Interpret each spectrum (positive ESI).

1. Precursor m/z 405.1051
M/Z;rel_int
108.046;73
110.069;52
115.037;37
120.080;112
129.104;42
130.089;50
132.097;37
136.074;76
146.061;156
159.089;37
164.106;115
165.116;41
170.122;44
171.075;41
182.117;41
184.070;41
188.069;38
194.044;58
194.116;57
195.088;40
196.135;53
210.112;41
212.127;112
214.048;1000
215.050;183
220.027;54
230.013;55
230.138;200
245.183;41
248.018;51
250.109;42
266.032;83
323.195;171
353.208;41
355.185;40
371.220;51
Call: Likely (2-oxo-2,3-dihydro-1H-indol-3-yl)acetic acid, O=C(O)CC1C(O)=Nc2ccccc21 (C10H9NO3, [2M+Na]+). Likely class: Indoles and derivatives. This ion alone may not settle the call. tR 148 s.

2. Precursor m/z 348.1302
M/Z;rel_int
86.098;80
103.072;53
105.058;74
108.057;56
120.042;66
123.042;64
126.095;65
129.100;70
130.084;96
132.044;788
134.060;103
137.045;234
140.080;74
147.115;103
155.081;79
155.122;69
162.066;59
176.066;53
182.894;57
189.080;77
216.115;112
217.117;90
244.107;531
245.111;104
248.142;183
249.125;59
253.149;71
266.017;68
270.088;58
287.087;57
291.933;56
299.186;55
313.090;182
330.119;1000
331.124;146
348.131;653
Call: Losses from the precursor: H2O to 330.119. Small ions: 86.098 C5H12N+. Formula: undetermined. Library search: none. tR 143 s.

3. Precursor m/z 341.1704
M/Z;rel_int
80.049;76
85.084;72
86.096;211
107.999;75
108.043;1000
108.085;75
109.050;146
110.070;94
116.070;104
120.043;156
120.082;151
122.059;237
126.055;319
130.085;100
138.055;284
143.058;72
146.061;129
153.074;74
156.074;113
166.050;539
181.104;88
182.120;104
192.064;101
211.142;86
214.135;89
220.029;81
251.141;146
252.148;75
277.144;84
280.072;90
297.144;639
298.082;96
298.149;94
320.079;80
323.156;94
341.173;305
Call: Peaks explained: 297.144 C14H21N2O5+, 166.050 C8H8NO3+, 126.055 C6H8NO2+, 108.043 C6H6NO+. Ion formula probably C16H25N2O6+. tR 145 s.
Ranked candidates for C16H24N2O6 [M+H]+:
CCCCC(=O)C(C(OCC)n1ccc(C)c1C(=O)OC)[N+](=O)[O-] 0.14
none of these 0.86

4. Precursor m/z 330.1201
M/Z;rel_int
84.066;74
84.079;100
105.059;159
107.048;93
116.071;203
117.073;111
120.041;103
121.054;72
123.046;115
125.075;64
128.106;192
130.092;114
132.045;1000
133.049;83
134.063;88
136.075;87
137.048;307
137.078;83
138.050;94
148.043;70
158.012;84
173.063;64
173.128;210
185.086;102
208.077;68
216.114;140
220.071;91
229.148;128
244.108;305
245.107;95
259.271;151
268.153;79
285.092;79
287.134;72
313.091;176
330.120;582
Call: Ion formula probably C15H16N5O4+. This scan alone may not settle the call. tR 143 s.

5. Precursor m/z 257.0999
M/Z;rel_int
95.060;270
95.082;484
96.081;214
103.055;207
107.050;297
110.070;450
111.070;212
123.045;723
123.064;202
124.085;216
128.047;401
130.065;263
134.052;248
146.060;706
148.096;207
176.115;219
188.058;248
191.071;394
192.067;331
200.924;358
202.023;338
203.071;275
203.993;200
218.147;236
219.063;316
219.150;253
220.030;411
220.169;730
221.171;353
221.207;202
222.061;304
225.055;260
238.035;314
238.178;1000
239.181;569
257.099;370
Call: Losses from the precursor: H2O + NH3 to 222.061. Small ions: 148.096 C6H14NO3+, 130.065 C9H8N+, 107.050 C7H7O+, 103.055 C8H7+, 96.081 C6H10N+. Formula: undetermined. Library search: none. tR 149 s.

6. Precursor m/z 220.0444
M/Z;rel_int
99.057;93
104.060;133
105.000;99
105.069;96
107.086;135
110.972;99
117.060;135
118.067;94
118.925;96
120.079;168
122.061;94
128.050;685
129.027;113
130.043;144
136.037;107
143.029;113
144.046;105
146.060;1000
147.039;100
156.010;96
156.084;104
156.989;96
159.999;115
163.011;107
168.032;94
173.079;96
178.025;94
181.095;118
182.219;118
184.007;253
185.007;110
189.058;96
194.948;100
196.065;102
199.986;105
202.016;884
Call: Losses from the precursor: H2O + NH3 to 185.007. Ion formula probably C11H10NO2S+. This scan alone may not settle the call. Much of the strong signal is not assigned to this ion. tR 147 s.

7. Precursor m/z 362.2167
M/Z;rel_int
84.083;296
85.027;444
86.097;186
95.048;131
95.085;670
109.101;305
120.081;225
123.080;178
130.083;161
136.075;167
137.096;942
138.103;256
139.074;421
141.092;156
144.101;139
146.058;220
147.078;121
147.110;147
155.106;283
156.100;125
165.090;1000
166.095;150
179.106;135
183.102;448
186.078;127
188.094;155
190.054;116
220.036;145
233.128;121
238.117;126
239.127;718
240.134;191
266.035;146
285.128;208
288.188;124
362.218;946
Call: Probably CAR 10:1;O3, C17H31NO7, as [M+H]+. tR 149 s.

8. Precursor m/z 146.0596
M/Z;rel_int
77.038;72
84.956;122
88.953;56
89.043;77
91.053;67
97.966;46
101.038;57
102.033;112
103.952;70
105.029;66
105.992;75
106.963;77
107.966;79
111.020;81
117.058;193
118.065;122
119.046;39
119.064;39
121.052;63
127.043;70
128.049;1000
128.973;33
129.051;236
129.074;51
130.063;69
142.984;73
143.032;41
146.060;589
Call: Losses from the precursor: H2O to 128.049, CO to 118.065. Composition C9H8NO+; not identified further. This scan alone may not settle the call. tR 147 s.

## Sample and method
Sample origin: Mus musculus
Mass spectrometer: maXis
Study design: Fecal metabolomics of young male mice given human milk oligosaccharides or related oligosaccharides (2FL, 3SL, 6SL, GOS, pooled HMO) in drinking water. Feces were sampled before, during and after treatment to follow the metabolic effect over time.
Material: feces
Method: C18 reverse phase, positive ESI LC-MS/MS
Time: day after treatment: d16
Treatment: drinking water only (control)
Treatment stage: Post-treatment
Keywords: Metabolomics
